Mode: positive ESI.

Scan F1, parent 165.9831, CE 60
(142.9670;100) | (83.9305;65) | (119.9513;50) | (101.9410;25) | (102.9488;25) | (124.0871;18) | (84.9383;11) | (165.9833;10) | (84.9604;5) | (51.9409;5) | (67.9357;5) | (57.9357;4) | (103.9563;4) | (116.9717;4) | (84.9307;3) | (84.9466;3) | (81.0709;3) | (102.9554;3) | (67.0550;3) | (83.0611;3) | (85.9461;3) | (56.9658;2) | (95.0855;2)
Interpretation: Reads as inorganic or metal-containing ion. Observed at 8.9 min.

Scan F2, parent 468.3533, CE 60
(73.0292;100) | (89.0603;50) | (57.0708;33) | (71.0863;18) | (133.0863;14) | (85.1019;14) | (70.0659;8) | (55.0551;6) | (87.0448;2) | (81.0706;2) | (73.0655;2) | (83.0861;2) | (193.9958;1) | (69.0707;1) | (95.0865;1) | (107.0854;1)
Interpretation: C23H50NO8+; most likely C23H46O8 as [M+NH4]+. No structure assigned. Observed at 9.0 min.
Peak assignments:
  55.0551 C4H7+
  57.0708 C4H9+
  71.0863 C5H11+
  73.0292 C3H5O2+
  85.1019 C6H13+
  89.0603 C4H9O2+
  133.0863 C6H13O3+
Possible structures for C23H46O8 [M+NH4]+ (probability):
  19% CCCCCCCCCCOCCOCCOCCOCCOCCOCCOC=O (in silico)
  81% other

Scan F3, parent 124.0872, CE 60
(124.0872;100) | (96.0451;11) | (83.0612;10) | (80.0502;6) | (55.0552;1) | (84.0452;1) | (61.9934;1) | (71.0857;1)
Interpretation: The ion is C6H10N3+. A better scan would help confirm this. Observed at 9.0 min.
Peak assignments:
  55.0552 C4H7+ (loss of C2H3N3)
  80.0502 C5H6N+ (loss of CH4N2)
  83.0612 C4H7N2+ (loss of C2H3N)
  124.0872 C6H10N3+ (precursor)

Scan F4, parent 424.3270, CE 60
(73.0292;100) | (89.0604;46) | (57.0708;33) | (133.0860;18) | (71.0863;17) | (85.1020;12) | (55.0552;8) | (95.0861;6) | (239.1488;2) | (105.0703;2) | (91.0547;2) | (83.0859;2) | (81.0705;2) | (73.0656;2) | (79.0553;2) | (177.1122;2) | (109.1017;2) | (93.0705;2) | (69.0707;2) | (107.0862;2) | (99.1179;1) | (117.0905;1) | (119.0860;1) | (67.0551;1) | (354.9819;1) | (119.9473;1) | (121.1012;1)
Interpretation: C21H46NO7+; most likely C21H42O7 as [M+NH4]+. No structure assigned. Observed at 9.0 min.
Peak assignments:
  55.0552 C4H7+
  57.0708 C4H9+
  71.0863 C5H11+
  73.0292 C3H5O2+
  85.1020 C6H13+
  89.0604 C4H9O2+
  95.0861 C7H11+
  133.0860 C6H13O3+
Possible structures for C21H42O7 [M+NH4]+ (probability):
  17% CCCCCCCCCCOCCOCCOCCOCCOCCOC=O (in silico)
  83% other

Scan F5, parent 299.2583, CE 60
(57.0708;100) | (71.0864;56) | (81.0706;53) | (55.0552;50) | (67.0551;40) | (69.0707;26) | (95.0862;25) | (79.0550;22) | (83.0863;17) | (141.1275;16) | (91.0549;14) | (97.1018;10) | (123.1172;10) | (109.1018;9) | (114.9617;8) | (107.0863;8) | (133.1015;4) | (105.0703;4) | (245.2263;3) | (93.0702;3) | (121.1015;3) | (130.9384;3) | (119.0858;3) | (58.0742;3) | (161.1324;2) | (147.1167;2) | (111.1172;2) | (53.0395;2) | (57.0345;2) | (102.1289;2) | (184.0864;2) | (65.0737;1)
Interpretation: C18H35O3+; most likely C18H34O3 as [M+H]+. No structure assigned. Observed at 9.1 min.
Peak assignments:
  55.0552 C4H7+
  57.0708 C4H9+
  67.0551 C5H7+
  69.0707 C5H9+
  71.0864 C5H11+
  79.0550 C6H7+
  81.0706 C6H9+
  83.0863 C6H11+
  91.0549 C7H7+
  95.0862 C7H11+
  97.1018 C7H13+
  107.0863 C8H11+
  109.1018 C8H13+
  123.1172 C9H15+
  133.1015 C10H13+
  141.1275 C9H17O+
Possible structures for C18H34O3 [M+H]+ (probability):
  30% 9-Oxooctadecanoic acid, CCCCCCCCCC(=O)CCCCCCCC(=O)O
  5% 10-Oxooctadecanoic acid, CCCCCCCCC(=O)CCCCCCCCC(=O)O
  4% FA 18:1+1O, CCCCCCCCC1OC1CCCCCCCC(=O)O
  61% other

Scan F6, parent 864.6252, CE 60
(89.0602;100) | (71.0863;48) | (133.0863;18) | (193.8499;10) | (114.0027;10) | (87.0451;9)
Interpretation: C42H90NO16+; most likely C42H86O16 as [M+NH4]+. No structure assigned. Class: Organooxygen compounds. A better scan would help confirm this. Observed at 9.1 min.
Peak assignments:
  71.0863 C5H11+
  87.0451 C4H7O2+
  89.0602 C4H9O2+
  133.0863 C6H13O3+
Possible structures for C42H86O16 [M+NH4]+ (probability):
  30% CCCCCCCCCCCCOCCOCCOCCOCCOCCOCCOCCOCCOCCOCCOCCOCCOCCOCCOCCO
  70% other

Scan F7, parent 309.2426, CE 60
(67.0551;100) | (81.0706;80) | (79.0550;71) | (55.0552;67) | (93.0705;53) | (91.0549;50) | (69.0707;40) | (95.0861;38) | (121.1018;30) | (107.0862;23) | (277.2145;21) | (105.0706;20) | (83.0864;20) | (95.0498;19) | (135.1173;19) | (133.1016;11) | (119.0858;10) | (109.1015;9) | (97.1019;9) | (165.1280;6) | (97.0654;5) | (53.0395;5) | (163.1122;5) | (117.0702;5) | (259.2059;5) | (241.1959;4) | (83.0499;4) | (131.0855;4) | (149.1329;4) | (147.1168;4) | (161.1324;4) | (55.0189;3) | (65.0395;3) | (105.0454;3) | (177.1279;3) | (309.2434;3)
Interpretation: A weak lead: MG 16:2, C19H34O4, [M+H-H2O]+. Observed at 9.1 min.
Peak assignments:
  53.0395 C4H5+
  55.0552 C4H7+
  67.0551 C5H7+
  69.0707 C5H9+
  79.0550 C6H7+
  81.0706 C6H9+
  83.0499 C5H7O+
  83.0864 C6H11+
  91.0549 C7H7+
  93.0705 C7H9+
  95.0498 C6H7O+
  95.0861 C7H11+
  97.0654 C6H9O+
  97.1019 C7H13+
  105.0706 C8H9+
  107.0862 C8H11+
  109.1015 C8H13+
  117.0702 C9H9+
  119.0858 C9H11+
  121.1018 C9H13+
  131.0855 C10H11+
  133.1016 C10H13+
  135.1173 C10H15+
  147.1168 C11H15+
  149.1329 C11H17+
  163.1122 C11H15O+
  165.1280 C11H17O+
  241.1959 C18H25+ (loss of CH8O3)
  259.2059 C18H27O+ (loss of CH6O2)
  309.2434 C19H33O3+ (precursor)

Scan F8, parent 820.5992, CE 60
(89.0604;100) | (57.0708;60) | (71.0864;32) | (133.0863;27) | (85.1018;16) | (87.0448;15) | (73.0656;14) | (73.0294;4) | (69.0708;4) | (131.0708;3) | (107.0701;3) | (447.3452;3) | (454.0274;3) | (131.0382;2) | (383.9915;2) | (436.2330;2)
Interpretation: C40H86NO15+; most likely C40H82O15 as [M+NH4]+. No structure assigned. Observed at 9.1 min.
Peak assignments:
  57.0708 C4H9+
  71.0864 C5H11+
  73.0294 C3H5O2+
  73.0656 C4H9O+
  85.1018 C6H13+
  87.0448 C4H7O2+
  89.0604 C4H9O2+
  133.0863 C6H13O3+
Possible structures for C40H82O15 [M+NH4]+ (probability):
  30% CCCCCCCCCCCCOCCOCCOCCOCCOCCOCCOCCOCCOCCOCCOCCOCCOCCOCCO
  70% other

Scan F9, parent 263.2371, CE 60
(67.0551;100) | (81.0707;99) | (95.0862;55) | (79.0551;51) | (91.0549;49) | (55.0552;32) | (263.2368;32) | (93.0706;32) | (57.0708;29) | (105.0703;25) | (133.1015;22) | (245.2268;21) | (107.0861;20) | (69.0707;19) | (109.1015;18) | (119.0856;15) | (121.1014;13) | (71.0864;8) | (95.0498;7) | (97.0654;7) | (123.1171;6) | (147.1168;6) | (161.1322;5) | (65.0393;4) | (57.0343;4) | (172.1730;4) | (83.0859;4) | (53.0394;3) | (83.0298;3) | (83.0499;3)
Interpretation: The ion is C18H31O+. Class: Fatty Acyls. Observed at 9.1 min.
Peak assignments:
  55.0552 C4H7+
  57.0708 C4H9+
  67.0551 C5H7+
  69.0707 C5H9+
  71.0864 C5H11+
  79.0551 C6H7+
  81.0707 C6H9+
  91.0549 C7H7+
  93.0706 C7H9+
  95.0498 C6H7O+
  95.0862 C7H11+
  97.0654 C6H9O+
  105.0703 C8H9+
  107.0861 C8H11+
  109.1015 C8H13+
  119.0856 C9H11+
  121.1014 C9H13+
  123.1171 C9H15+
  133.1015 C10H13+
  147.1168 C11H15+
  245.2268 C18H29+ (loss of H2O)
  263.2368 C18H31O+ (precursor)

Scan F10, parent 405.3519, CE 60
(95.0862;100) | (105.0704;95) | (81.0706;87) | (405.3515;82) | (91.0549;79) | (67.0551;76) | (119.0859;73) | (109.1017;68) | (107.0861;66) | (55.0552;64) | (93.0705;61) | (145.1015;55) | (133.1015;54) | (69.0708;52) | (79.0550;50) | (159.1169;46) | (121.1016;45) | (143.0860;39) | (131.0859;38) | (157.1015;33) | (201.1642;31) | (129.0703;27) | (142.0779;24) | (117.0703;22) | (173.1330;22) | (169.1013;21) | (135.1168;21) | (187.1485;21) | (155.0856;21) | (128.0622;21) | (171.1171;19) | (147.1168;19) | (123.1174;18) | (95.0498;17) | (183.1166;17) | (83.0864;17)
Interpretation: Ion formula probably C30H45+. Observed at 9.1 min.
Peak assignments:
  55.0552 C4H7+
  67.0551 C5H7+
  69.0708 C5H9+
  79.0550 C6H7+
  81.0706 C6H9+
  83.0864 C6H11+
  91.0549 C7H7+
  93.0705 C7H9+
  95.0862 C7H11+
  105.0704 C8H9+
  107.0861 C8H11+
  109.1017 C8H13+
  117.0703 C9H9+
  119.0859 C9H11+
  121.1016 C9H13+
  123.1174 C9H15+
  128.0622 C10H8+•
  129.0703 C10H9+
  131.0859 C10H11+
  133.1015 C10H13+
  135.1168 C10H15+
  142.0779 C11H10+•
  143.0860 C11H11+
  145.1015 C11H13+
  147.1168 C11H15+
  155.0856 C12H11+
  157.1015 C12H13+
  159.1169 C12H15+
  169.1013 C13H13+
  171.1171 C13H15+
  173.1330 C13H17+
  187.1485 C14H19+
  201.1642 C15H21+
  405.3515 C30H45+ (precursor)

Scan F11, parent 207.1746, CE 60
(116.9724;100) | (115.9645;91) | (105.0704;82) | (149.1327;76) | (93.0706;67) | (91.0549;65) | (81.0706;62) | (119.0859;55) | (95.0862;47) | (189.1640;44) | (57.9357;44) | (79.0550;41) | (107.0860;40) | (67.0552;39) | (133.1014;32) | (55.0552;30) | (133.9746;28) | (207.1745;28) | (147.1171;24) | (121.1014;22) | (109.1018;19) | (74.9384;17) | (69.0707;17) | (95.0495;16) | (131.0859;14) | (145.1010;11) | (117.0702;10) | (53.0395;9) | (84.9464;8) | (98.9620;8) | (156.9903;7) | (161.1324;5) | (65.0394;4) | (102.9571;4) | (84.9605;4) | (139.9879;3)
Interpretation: C14H23O+; most likely C14H22O as [M+H]+. No structure assigned. Observed at 9.2 min.
Peak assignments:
  53.0395 C4H5+
  55.0552 C4H7+
  65.0394 C5H5+
  67.0552 C5H7+
  69.0707 C5H9+
  79.0550 C6H7+
  81.0706 C6H9+
  91.0549 C7H7+
  93.0706 C7H9+
  95.0495 C6H7O+
  95.0862 C7H11+
  105.0704 C8H9+
  107.0860 C8H11+
  109.1018 C8H13+ (loss of C6H10O)
  119.0859 C9H11+ (loss of C5H12O)
  121.1014 C9H13+ (loss of C5H10O)
  133.1014 C10H13+ (loss of C4H10O)
  145.1010 C11H13+ (loss of C3H10O)
  147.1171 C11H15+ (loss of C3H8O)
  149.1327 C11H17+ (loss of C3H6O)
  161.1324 C12H17+ (loss of C2H6O)
  189.1640 C14H21+ (loss of H2O)
  207.1745 C14H23O+ (precursor)

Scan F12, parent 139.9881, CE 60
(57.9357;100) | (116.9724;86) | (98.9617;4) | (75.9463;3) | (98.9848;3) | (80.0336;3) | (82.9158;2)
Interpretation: Reads as inorganic or metal-containing ion. Observed at 9.2 min.

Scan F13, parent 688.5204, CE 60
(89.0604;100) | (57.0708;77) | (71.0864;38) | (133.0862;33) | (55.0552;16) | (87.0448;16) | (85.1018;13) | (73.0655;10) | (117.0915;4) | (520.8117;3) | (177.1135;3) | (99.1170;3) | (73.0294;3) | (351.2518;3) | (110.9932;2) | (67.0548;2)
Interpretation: Tentatively CCCCCCCCCCCCOCCOCCOCCOCCOCCOCCOCCOCCOCCOCCOCCO or a related isomer (C34H70O12, [M+NH4]+). Class: Organooxygen compounds. Observed at 9.2 min.
Peak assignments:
  55.0552 C4H7+
  57.0708 C4H9+
  71.0864 C5H11+
  73.0655 C4H9O+
  85.1018 C6H13+
  87.0448 C4H7O2+
  89.0604 C4H9O2+
  117.0915 C6H13O2+
  133.0862 C6H13O3+
Possible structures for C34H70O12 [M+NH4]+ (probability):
  57% CCCCCCCCCCCCOCCOCCOCCOCCOCCOCCOCCOCCOCCOCCOCCO
  43% other

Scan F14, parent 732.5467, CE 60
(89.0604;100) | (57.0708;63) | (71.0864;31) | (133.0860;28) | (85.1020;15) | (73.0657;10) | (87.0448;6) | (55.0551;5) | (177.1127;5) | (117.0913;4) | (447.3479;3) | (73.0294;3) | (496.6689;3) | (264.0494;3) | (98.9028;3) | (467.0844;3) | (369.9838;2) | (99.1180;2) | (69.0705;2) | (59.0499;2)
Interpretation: Tentatively CCCCCCCCCCCCOCCOCCOCCOCCOCCOCCOCCOCCOCCOCCOCCOCCO or a related isomer (C36H74O13, [M+NH4]+). Observed at 9.2 min.
Peak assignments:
  55.0551 C4H7+
  57.0708 C4H9+
  71.0864 C5H11+
  73.0657 C4H9O+
  85.1020 C6H13+
  87.0448 C4H7O2+
  89.0604 C4H9O2+
  117.0913 C6H13O2+
  133.0860 C6H13O3+
  177.1127 C8H17O4+
Possible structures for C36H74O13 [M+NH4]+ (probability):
  55% CCCCCCCCCCCCOCCOCCOCCOCCOCCOCCOCCOCCOCCOCCOCCOCCO
  45% other

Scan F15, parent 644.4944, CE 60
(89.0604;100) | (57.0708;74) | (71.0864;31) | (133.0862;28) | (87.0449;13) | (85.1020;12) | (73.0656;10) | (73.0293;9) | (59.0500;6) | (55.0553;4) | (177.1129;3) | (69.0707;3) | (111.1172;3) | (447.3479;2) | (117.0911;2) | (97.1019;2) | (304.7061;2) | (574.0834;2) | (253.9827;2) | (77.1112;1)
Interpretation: Tentatively CCCCCCCCCCCCOCCOCCOCCOCCOCCOCCOCCOCCOCCOCCO or a related isomer (C32H66O11, [M+NH4]+). Class: Organooxygen compounds. Observed at 9.3 min.
Peak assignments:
  57.0708 C4H9+
  59.0500 C3H7O+
  71.0864 C5H11+
  73.0293 C3H5O2+
  73.0656 C4H9O+
  85.1020 C6H13+
  87.0449 C4H7O2+
  89.0604 C4H9O2+
  133.0862 C6H13O3+
Possible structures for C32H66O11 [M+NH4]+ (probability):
  53% CCCCCCCCCCCCOCCOCCOCCOCCOCCOCCOCCOCCOCCOCCO
  47% other

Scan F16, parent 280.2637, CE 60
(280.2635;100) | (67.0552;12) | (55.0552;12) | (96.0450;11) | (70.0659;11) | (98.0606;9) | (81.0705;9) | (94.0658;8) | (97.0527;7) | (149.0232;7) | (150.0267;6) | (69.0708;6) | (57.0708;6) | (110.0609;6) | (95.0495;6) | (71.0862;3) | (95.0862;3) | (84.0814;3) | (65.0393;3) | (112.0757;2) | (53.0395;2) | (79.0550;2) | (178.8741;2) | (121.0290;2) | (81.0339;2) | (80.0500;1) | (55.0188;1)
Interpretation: C18H34NO+; most likely C18H33NO as [M+H]+. No structure assigned. Observed at 9.3 min.
Peak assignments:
  53.0395 C4H5+
  55.0188 C3H3O+
  55.0552 C4H7+
  57.0708 C4H9+
  65.0393 C5H5+
  67.0552 C5H7+
  69.0708 C5H9+
  70.0659 C4H8N+
  71.0862 C5H11+
  79.0550 C6H7+
  80.0500 C5H6N+
  81.0339 C5H5O+
  81.0705 C6H9+
  84.0814 C5H10N+
  94.0658 C6H8N+
  95.0495 C6H7O+
  95.0862 C7H11+
  96.0450 C5H6NO+
  98.0606 C5H8NO+
  110.0609 C6H8NO+
  112.0757 C6H10NO+
  280.2635 C18H34NO+ (precursor)

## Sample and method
Source: Rattus norvegicus
Instrument: Thermo Q Exactive Orbitrap
Health: CCl4-induced liver fibrosis
Material: feces
Treatment: normal saline (CCl4 model control)
Time: 2 weeks
This injection: chromatography: Reversed phase; ACQUITY UPLC HSS T3 (100 x 2.1mm, 1.8um); sample source: normal saline
Study: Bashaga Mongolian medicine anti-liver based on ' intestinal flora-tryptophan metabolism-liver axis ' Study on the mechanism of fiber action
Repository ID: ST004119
